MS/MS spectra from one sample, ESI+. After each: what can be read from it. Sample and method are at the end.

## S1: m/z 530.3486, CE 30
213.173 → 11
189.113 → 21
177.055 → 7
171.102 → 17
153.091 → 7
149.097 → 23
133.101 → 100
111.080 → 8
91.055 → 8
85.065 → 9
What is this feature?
C31H48NO6+; most likely C31H44O6 as [M+NH4]+. No structure assigned. Likely class: Benzene and substituted derivatives. Estimated probability 0.88. Observed at 79 s.
Fragment ions: 85.065 = C5H9O+; 91.055 = C7H7+; 111.080 = C7H11O+; 133.101 = C10H13+; 149.097 = C10H13O+; 153.091 = C9H13O2+; 171.102 = C9H15O3+; 177.055 = C10H9O3+; 189.113 = C9H17O4+

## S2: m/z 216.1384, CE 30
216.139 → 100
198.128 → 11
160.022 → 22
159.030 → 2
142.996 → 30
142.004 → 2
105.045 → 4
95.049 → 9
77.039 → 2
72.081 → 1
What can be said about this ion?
Precursor loses H2O to 198.128. Fragments with one fitting formula: 95.049 C6H7O+, 77.039 C6H5+. The spectrum may be mixed. Observed at 31 s.

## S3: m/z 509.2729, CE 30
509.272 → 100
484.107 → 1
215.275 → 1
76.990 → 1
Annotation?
Best ion formula, uncertain: C25H42NaO9+. A better scan would help confirm this. Observed at 45 s.

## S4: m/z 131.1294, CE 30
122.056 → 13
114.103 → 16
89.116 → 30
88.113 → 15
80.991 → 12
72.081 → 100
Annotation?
Likely Agmatine, N=C(N)NCCCCN (C5H14N4, [M+H]+). Likely class: Organonitrogen compounds. Estimated probability 0.87. Observed at 84 s.
Possible structures for C5H14N4 [M+H]+ (probability): Agmatine, N=C(N)NCCCCN (87%); none of these (13%)
Fragment ions: 72.081 = C4H10N+ (CH5N3 lost); 114.103 = C5H12N3+ (NH3 lost)

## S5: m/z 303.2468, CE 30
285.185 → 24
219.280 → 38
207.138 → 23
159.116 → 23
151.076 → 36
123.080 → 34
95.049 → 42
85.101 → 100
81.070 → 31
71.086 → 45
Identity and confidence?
Fragments with one fitting formula: 95.049 C6H7O+, 85.101 C6H13+, 81.070 C6H9+, 71.086 C5H11+. Observed at 45 s.

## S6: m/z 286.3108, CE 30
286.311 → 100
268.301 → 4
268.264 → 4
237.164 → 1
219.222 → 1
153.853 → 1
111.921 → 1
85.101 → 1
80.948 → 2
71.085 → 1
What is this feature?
Precursor loses H2O to 268.301. Fragments with one fitting formula: 85.101 C6H13+, 71.085 C5H11+. Observed at 106 s.

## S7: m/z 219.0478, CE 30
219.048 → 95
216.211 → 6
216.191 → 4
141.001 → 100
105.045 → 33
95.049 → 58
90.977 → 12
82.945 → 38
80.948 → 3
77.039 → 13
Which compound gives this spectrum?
Tentatively Diphenylsulfone, O=S(=O)(c1ccccc1)c1ccccc1 (C12H10O2S, [M+H]+). The call may need more than this one scan. Estimated probability 0.64. Observed at 110 s.
Possible structures for C12H10O2S [M+H]+ (probability): Diphenylsulfone, O=S(=O)(c1ccccc1)c1ccccc1 (64%); none of these (36%)
Fragment ions: 77.039 = C6H5+; 95.049 = C6H7O+; 141.001 = C6H5O2S+ (C6H6 lost); 219.048 = C12H11O2S+ precursor

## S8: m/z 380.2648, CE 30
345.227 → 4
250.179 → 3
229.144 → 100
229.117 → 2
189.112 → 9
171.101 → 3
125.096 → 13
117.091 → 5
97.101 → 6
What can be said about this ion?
Formula candidates: C18H38NO7+, score 0.56. The first would be C18H34O7 as [M+NH4]+. If C18H38NO7+: fragment formulas: 345.227 C18H33O6+, 189.112 C9H17O4+, 125.096 C8H13O+, 117.091 C6H13O2+, 97.101 C7H13+. Observed at 33 s.

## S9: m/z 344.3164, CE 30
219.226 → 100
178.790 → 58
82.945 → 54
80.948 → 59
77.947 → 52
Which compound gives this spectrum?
Best ion formula, uncertain: C20H42NO3+. Observed at 107 s.

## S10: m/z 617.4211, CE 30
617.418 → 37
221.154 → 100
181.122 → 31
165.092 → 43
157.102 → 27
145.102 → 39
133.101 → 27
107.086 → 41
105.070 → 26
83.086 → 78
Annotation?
C40H57O5+; most likely C40H56O5 as [M+H]+. No structure assigned. Estimated probability 0.87. Observed at 123 s.
Fragment ions: 83.086 = C6H11+; 105.070 = C8H9+; 107.086 = C8H11+; 133.101 = C10H13+; 145.102 = C11H13+; 157.102 = C12H13+; 165.092 = C10H13O2+; 181.122 = C11H17O2+; 221.154 = C14H21O2+; 617.418 = C40H57O5+ precursor

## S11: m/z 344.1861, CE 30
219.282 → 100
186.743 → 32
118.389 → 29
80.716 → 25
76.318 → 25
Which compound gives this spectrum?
Best ion formula, uncertain: C20H26NO4+. A better scan would help confirm this. Some main peaks are unassigned, so the spectrum may be mixed. Observed at 61 s.

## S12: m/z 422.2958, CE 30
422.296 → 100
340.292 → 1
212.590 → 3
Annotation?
The ion is C23H42NaO5+. The selected precursor is its M+1 isotope peak. Observed at 190 s.

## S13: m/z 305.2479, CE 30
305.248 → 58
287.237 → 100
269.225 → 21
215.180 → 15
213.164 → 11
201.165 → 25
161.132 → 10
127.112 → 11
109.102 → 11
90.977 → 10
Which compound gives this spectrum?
C20H33O2+; most likely C20H32O2 as [M+H]+. No structure assigned. Estimated probability 0.82. Observed at 88 s.
Fragment ions: 109.102 = C8H13+; 127.112 = C8H15O+; 161.132 = C12H17+; 201.165 = C15H21+; 215.180 = C16H23+ (C4H10O2 lost); 287.237 = C20H31O+ (H2O lost); 305.248 = C20H33O2+ precursor

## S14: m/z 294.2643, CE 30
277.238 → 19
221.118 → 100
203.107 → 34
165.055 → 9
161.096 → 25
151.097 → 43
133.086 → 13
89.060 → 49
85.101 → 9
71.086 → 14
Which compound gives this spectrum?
Fragments with one fitting formula: 151.097 C6H15O4+, 89.060 C4H9O2+, 85.101 C6H13+, 71.086 C5H11+. The spectrum may be mixed. Observed at 60 s.

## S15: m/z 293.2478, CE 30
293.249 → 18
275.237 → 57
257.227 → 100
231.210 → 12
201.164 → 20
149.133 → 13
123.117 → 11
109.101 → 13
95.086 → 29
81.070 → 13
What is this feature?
C19H33O2+; most likely C19H32O2 as [M+H]+. No structure assigned. Estimated probability 0.86. Observed at 93 s.
Fragment ions: 81.070 = C6H9+; 95.086 = C7H11+; 109.101 = C8H13+; 123.117 = C9H15+; 149.133 = C11H17+; 257.227 = C19H29+ (2 H2O lost); 275.237 = C19H31O+ (H2O lost); 293.249 = C19H33O2+ precursor

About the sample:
Organism: Arabidopsis thaliana
MS platform: Thermo Q Exactive HF hybrid Orbitrap
Sample: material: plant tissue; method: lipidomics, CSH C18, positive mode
Title: Arabidopsis Nit1 knockout metabolomics
